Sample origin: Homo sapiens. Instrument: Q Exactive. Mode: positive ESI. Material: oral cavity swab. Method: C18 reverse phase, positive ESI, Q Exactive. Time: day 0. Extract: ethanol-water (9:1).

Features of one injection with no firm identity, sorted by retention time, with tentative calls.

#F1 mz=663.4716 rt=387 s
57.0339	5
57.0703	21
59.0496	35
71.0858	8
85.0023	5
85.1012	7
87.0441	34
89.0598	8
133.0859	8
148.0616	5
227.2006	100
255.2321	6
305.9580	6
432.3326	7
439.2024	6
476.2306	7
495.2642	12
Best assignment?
Low-mass fragments fit 89.0598 C4H9O2+, 87.0441 C4H7O2+, 85.1012 C6H13+, 71.0858 C5H11+, 59.0496 C3H7O+, 57.0703 C4H9+, 57.0339 C3H5O+.

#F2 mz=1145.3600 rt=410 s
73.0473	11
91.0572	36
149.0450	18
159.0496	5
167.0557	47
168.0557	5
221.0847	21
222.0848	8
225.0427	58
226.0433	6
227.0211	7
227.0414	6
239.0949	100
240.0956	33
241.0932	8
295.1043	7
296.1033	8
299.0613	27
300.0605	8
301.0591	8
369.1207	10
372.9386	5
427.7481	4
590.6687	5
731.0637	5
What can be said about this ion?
Likely siloxane background ion.

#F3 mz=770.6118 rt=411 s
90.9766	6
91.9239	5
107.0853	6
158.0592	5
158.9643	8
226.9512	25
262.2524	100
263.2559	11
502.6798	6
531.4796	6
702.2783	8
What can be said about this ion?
Lipid HexCer 38:2;O3 (C44H83NO9, [M+H]+); chains and positions are not fixed. This scan alone may not settle the call.
Peak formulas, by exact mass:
107.0853 C8H11+
158.0592 C10H8NO+
262.2524 C18H32N+
531.4796 C35H63O3+
